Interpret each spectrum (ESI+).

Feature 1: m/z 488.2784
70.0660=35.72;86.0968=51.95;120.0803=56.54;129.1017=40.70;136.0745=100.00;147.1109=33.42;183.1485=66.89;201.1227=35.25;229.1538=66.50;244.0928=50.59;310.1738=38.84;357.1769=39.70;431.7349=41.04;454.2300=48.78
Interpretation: No confident formula. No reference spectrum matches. Eluted at 3.3 min.

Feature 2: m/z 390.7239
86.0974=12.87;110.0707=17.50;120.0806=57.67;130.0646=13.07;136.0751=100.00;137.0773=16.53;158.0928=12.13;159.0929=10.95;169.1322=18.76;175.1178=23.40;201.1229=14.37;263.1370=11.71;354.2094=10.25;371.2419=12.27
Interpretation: Low-mass fragments fit 136.0751 C8H10NO+, 130.0646 C9H8N+, 110.0707 C5H8N3+. No confident formula. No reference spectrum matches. Eluted at 3.3 min.

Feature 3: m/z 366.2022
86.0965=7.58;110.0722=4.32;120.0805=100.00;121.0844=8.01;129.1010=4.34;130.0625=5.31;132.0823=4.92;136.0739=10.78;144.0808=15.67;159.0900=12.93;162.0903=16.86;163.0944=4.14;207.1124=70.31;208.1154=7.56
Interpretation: C18H28N3O5+; most likely C18H27N3O5 as [M+H]+. No structure assigned. Likely class: Polypeptides. (p = 0.97). Eluted at 3.3 min.
Peak assignments: 207.1124: C11H15N2O2+ loss of C7H13NO3 | 162.0903: C10H12NO+ | 144.0808: C10H10N+ | 86.0965: C5H12N+
Chance of each structure for C18H27N3O5 [M+H]+: Ser-Phe-Leu, CC(C)CC(NC(=O)C(Cc1ccccc1)NC(=O)C(N)CO)C(=O)O, p=23% | Ser-Phe-Ile, CCC(C)C(NC(=O)C(Cc1ccccc1)NC(=O)C(N)CO)C(=O)O, p=15% | other, p=62%

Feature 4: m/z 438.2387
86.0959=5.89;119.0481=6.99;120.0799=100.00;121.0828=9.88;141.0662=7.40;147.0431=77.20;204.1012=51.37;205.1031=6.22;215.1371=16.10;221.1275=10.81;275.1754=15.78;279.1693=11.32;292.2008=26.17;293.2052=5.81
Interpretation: [M+H]+ of C25H31N3O4; best candidate, uncertain: Dicoumaroyl Spermidine, O=C(C=Cc1ccc(O)cc1)NCCCCNCCCNC(=O)C=Cc1ccc(O)cc1. (p = 0.57). Eluted at 3.3 min.
Peak assignments: 292.2008: C16H26N3O2+ loss of C9H6O2 | 279.1693: C15H23N2O3+ loss of C10H9NO | 275.1754: C16H23N2O2+ loss of C9H9NO2 | 221.1275: C12H17N2O2+ | 204.1012: C12H14NO2+ | 147.0431: C9H7O2+ | 141.0662: C6H9N2O2+ | 119.0481: C8H7O+ | 86.0959: C5H12N+
Chance of each structure for C25H31N3O4 [M+H]+: Dicoumaroyl Spermidine, O=C(C=Cc1ccc(O)cc1)NCCCCNCCCNC(=O)C=Cc1ccc(O)cc1, p=57% | O=C1CC(c2ccc(O)cc2)NCCCN(C(=O)C=Cc2ccc(O)cc2)CCCCN1, p=14% | other, p=29%

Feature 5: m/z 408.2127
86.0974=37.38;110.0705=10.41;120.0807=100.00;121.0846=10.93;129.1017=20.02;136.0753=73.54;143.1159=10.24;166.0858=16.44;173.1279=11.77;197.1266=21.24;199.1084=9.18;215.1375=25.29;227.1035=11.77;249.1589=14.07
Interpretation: [M+H]+ of C20H29N3O6; a weak lead is Glu-Leu-Phe, CC(C)CC(NC(=O)C(N)CCC(=O)O)C(=O)NC(Cc1ccccc1)C(=O)O or something close to it. (p = 0.56). Eluted at 3.3 min.
Peak assignments: 249.1589: C14H21N2O2+ loss of C6H9NO4 | 215.1375: C10H19N2O3+ loss of C10H11NO3 | 173.1279: C8H17N2O2+ | 166.0858: C9H12NO2+ | 136.0753: C8H10NO+ | 110.0705: C5H8N3+
Chance of each structure for C20H29N3O6 [M+H]+: Glu-Leu-Phe, CC(C)CC(NC(=O)C(N)CCC(=O)O)C(=O)NC(Cc1ccccc1)C(=O)O, p=56% | Glu-Ile-Phe, CCC(C)C(NC(=O)C(N)CCC(=O)O)C(=O)NC(Cc1ccccc1)C(=O)O, p=9% | other, p=35%

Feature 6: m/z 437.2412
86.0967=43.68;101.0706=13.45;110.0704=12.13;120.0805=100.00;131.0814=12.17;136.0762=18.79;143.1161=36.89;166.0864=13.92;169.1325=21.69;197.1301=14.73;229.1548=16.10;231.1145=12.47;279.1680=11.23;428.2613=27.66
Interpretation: C21H33N4O6+; most likely C21H32N4O6 as [M+H]+. No structure assigned. A better scan would help confirm this. (p = 0.76). Eluted at 3.4 min.
Peak assignments: 229.1548: C11H21N2O3+ | 169.1325: C9H17N2O+ | 166.0864: C9H12NO2+ | 136.0762: C8H10NO+ | 131.0814: C5H11N2O2+ | 110.0704: C5H8N3+ | 101.0706: C4H9N2O+ | 86.0967: C5H12N+

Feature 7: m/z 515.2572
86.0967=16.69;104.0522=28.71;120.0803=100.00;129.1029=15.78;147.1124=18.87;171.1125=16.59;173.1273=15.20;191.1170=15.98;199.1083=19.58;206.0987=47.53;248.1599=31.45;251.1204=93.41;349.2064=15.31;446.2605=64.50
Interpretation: Low-mass fragments fit 171.1125 C8H15N2O2+, 147.1124 C6H15N2O2+, 86.0967 C5H12N+. No confident formula. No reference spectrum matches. Eluted at 3.4 min.

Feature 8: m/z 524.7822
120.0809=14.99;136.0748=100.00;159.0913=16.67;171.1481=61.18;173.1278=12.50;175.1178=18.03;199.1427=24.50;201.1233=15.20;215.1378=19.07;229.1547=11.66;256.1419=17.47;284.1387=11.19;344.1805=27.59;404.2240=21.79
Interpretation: Low-mass fragments fit 173.1278 C8H17N2O2+, 159.0913 C10H11N2+, 136.0748 C8H10NO+. No confident formula. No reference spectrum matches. Eluted at 3.4 min.

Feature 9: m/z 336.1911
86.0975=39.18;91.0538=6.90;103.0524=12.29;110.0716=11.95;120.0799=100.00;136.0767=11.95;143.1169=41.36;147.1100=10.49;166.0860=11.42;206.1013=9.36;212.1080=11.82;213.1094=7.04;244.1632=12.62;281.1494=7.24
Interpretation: [M+H]+ of C17H25N3O4; a weak lead is Gly-Leu-Phe, CC(C)CC(NC(=O)CN)C(=O)NC(Cc1ccccc1)C(=O)O or something close to it. (p = 0.52). Eluted at 3.4 min.
Peak assignments: 281.1494: C14H21N2O4+ loss of C3H5N | 166.0860: C9H12NO2+ loss of C8H14N2O2 | 143.1169: C7H15N2O+ loss of C10H11NO3 | 110.0716: C5H8N3+ | 91.0538: C7H7+
Chance of each structure for C17H25N3O4 [M+H]+: Gly-Leu-Phe, CC(C)CC(NC(=O)CN)C(=O)NC(Cc1ccccc1)C(=O)O, p=19% | Leu-Gly-Phe, CC(C)CC(N)C(=O)NCC(=O)NC(Cc1ccccc1)C(=O)O, p=6% | Gly-Ile-Phe, CCC(C)C(NC(=O)CN)C(=O)NC(Cc1ccccc1)C(=O)O, p=6% | Gly-Phe-Leu, CC(C)CC(NC(=O)C(Cc1ccccc1)NC(=O)CN)C(=O)O, p=3% | other, p=66%

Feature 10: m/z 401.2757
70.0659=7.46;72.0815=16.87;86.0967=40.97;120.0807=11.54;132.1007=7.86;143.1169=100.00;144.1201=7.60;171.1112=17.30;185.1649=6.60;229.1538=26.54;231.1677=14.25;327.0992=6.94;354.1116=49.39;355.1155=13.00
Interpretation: C19H37N4O5+; most likely C19H36N4O5 as [M+H]+. No structure assigned. (p = 0.88). Eluted at 3.4 min.
Peak assignments: 229.1538: C11H21N2O3+ loss of C8H16N2O2 | 185.1649: C10H21N2O+ | 171.1112: C8H15N2O2+ | 143.1169: C7H15N2O+ | 132.1007: C6H14NO2+ | 86.0967: C5H12N+

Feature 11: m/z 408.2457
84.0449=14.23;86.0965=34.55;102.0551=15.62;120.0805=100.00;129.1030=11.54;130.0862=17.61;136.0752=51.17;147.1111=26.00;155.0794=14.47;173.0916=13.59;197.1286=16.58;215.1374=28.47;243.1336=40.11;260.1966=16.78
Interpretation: Low-mass fragments fit 173.0916 C7H13N2O3+, 136.0752 C8H10NO+, 130.0862 C6H12NO2+, 102.0551 C4H8NO2+, 86.0965 C5H12N+. No confident formula. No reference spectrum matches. Eluted at 3.4 min.

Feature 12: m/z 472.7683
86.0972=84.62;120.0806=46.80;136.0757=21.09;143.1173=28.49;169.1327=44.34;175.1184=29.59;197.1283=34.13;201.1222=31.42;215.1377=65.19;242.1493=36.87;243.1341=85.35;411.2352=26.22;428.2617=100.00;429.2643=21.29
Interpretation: Low-mass fragments fit 169.1327 C9H17N2O+, 143.1173 C7H15N2O+, 136.0757 C8H10NO+. No confident formula. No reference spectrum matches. Eluted at 3.4 min.

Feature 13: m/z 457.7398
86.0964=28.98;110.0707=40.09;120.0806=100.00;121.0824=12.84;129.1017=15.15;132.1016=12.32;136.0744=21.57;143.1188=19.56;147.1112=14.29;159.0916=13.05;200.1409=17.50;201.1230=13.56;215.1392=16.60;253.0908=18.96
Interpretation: Low-mass fragments fit 159.0916 C10H11N2+, 132.1016 C6H14NO2+, 110.0707 C5H8N3+, 86.0964 C5H12N+. No confident formula. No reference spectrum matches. Eluted at 3.5 min.

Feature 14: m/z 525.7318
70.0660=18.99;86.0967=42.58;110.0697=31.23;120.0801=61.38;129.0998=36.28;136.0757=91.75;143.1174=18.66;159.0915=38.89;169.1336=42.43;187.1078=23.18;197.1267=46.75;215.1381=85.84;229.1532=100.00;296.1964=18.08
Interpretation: Low-mass fragments fit 169.1336 C9H17N2O+, 159.0915 C10H11N2+, 143.1174 C7H15N2O+, 136.0757 C8H10NO+, 86.0967 C5H12N+. No confident formula. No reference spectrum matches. Eluted at 3.5 min.

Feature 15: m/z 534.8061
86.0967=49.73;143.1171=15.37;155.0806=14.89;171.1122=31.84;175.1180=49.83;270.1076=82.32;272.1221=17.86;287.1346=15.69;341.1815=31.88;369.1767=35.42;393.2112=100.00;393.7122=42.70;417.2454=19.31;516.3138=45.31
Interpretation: Low-mass fragments fit 171.1122 C8H15N2O2+, 155.0806 C7H11N2O2+, 143.1171 C7H15N2O+, 86.0967 C5H12N+. No confident formula. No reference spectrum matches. Eluted at 3.5 min.

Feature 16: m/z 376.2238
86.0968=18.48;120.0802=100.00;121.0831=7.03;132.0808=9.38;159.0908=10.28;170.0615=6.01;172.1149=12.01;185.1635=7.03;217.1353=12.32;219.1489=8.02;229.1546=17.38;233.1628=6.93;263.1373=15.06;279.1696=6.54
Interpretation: C20H30N3O4+; most likely C20H29N3O4 as [M+H]+. No structure assigned. (p = 0.89). Eluted at 3.5 min.
Peak assignments: 279.1696: C15H23N2O3+ loss of C5H7NO | 263.1373: C14H19N2O3+ loss of C6H11NO | 229.1546: C11H21N2O3+ loss of C9H9NO | 219.1489: C13H19N2O+ loss of C7H11NO3 | 185.1635: C10H21N2O+ loss of C10H9NO3 | 159.0908: C10H11N2+ | 132.0808: C9H10N+ | 86.0968: C5H12N+

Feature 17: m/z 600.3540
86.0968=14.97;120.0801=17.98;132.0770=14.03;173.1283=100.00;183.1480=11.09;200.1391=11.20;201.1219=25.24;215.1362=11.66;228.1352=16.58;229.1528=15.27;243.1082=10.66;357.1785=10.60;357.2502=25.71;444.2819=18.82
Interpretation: Low-mass fragments fit 173.1283 C8H17N2O2+. No confident formula. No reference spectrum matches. Eluted at 3.5 min.

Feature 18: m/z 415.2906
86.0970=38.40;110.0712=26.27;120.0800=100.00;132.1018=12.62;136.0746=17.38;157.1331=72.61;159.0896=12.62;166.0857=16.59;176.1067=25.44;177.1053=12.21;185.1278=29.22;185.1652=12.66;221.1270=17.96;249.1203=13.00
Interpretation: Ion formula probably C20H39N4O5+. (p = 0.68). Eluted at 3.5 min.
Peak assignments: 221.1270: C12H17N2O2+ loss of C8H22N2O3 | 185.1652: C10H21N2O+ | 185.1278: C9H17N2O2+ | 176.1067: C11H14NO+ | 166.0857: C9H12NO2+ | 157.1331: C8H17N2O+ | 136.0746: C8H10NO+ | 132.1018: C6H14NO2+ | 110.0712: C5H8N3+ | 86.0970: C5H12N+

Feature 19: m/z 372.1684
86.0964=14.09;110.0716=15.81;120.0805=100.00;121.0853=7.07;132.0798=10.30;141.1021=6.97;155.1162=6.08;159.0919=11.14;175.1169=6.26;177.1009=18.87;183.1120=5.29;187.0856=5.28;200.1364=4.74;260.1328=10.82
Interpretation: Low-mass fragments fit 141.1021 C7H13N2O+, 132.0798 C9H10N+, 86.0964 C5H12N+. No confident formula. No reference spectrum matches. Eluted at 3.5 min.

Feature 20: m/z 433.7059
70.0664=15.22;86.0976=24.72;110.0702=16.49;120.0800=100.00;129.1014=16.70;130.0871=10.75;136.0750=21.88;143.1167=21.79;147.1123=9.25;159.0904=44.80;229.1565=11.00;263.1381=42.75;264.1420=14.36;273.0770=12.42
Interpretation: Low-mass fragments fit 147.1123 C6H15N2O2+, 136.0750 C8H10NO+. No confident formula. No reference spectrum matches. Eluted at 3.5 min.

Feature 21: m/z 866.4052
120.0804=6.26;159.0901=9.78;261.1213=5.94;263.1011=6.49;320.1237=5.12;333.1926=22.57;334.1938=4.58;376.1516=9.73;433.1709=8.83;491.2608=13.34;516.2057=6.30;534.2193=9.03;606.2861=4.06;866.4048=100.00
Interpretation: Ion formula probably C41H56N9O12+. (p = 0.64). Eluted at 3.5 min.
Peak assignments: 866.4048: precursor | 606.2861: C27H40N7O9+ | 263.1011: C13H15N2O4+ | 261.1213: C12H15N5O2+• | 159.0901: C10H11N2+

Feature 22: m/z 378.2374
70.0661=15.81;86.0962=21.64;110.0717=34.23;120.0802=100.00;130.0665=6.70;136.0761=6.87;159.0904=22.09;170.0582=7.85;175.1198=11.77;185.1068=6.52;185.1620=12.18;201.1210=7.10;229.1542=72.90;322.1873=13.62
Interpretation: [M+H]+ of C20H31N3O4; a weak lead is Phe-Leu-Val, CC(C)CC(NC(=O)C(N)Cc1ccccc1)C(=O)NC(C(=O)O)C(C)C or something close to it. (p = 0.51). Eluted at 3.5 min.
Peak assignments: 322.1873: C17H26N2O4+• | 229.1542: C11H21N2O3+ loss of C9H11NO | 185.1068: C12H13N2+ loss of C8H19NO4 | 159.0904: C10H11N2+ | 136.0761: C8H10NO+ | 110.0717: C5H8N3+ | 86.0962: C5H12N+

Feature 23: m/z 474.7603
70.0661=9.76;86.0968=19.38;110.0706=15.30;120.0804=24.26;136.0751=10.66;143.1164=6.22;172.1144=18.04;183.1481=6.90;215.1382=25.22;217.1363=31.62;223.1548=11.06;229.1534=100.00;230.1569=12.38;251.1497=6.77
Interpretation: Low-mass fragments fit 136.0751 C8H10NO+, 110.0706 C5H8N3+. No confident formula. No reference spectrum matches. Eluted at 3.6 min.

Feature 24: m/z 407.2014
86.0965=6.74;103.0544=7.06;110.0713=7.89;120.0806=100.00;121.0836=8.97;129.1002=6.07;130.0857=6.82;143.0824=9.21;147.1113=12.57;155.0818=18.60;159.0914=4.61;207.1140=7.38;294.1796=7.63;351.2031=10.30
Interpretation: Low-mass fragments fit 130.0857 C6H12NO2+, 110.0713 C5H8N3+, 103.0544 C8H7+, 86.0965 C5H12N+. No confident formula. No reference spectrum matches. Eluted at 3.6 min.

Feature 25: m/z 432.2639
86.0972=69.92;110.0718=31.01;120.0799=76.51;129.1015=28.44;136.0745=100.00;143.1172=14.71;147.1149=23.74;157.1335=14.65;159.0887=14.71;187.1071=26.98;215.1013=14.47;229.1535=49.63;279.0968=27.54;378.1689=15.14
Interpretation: Low-mass fragments fit 157.1335 C8H17N2O+, 143.1172 C7H15N2O+. No confident formula. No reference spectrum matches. Eluted at 3.6 min.

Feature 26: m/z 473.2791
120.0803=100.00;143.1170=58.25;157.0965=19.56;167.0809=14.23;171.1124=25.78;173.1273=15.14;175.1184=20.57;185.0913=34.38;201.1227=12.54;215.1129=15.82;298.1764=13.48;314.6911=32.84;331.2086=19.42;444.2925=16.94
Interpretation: C22H41N4O5S+; most likely C22H40N4O5S as [M+H]+. No structure assigned. A better scan would help confirm this. (p = 0.80). Eluted at 3.6 min.
Peak assignments: 298.1764: C16H26O5+• | 215.1129: C8H15N4O3+ | 201.1227: C9H17N2O3+ | 185.0913: C8H13N2O3+ | 175.1184: C6H15N4O2+ | 173.1273: C8H17N2O2+ | 171.1124: C8H15N2O2+ | 167.0809: C8H11N2O2+ | 157.0965: C7H13N2O2+ | 143.1170: C7H15N2O+

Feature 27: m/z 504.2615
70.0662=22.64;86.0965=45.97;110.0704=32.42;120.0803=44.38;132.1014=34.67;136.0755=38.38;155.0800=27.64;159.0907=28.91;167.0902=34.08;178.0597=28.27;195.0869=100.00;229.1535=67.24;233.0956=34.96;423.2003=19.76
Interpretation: Ion formula probably C24H42NO8S+. This spectrum alone may not be enough to confirm it. Eluted at 3.6 min.

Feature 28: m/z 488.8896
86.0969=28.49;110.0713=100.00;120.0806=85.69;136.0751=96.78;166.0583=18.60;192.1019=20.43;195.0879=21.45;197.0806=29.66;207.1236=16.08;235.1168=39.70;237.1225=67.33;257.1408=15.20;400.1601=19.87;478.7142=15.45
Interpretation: Low-mass fragments fit 136.0751 C8H10NO+. No confident formula. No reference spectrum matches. Eluted at 3.6 min.

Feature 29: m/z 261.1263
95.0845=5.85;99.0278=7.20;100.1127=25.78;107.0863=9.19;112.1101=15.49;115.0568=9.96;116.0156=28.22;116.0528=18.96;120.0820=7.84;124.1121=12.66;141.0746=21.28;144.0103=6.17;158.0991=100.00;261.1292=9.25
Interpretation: [M+H]+ of C11H20N2O3S; probably 2-[(2-pentyl-1,3-thiazolidine-4-carbonyl)amino]acetic acid, CCCCCC1NC(C(=O)NCC(=O)O)CS1 or a near isomer. (p = 0.76). Eluted at 3.6 min.
Peak assignments: 158.0991: C8H16NS+ loss of C3H5NO3 | 144.0103: C5H6NO2S+ loss of C6H15NO | 124.1121: C8H14N+ loss of C3H7NO3S | 116.0528: C5H10NS+ loss of C6H11NO3 | 116.0156: C4H6NOS+ loss of C7H15NO2 | 115.0568: C6H11S+ loss of C5H10N2O3 | 95.0845: C7H11+ loss of C4H10N2O3S
Chance of each structure for C11H20N2O3S [M+H]+: 2-[(2-pentyl-1,3-thiazolidine-4-carbonyl)amino]acetic acid, CCCCCC1NC(C(=O)NCC(=O)O)CS1, p=76% | other, p=24%

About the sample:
Sample origin: Mus musculus
Acquired on: impact
Sample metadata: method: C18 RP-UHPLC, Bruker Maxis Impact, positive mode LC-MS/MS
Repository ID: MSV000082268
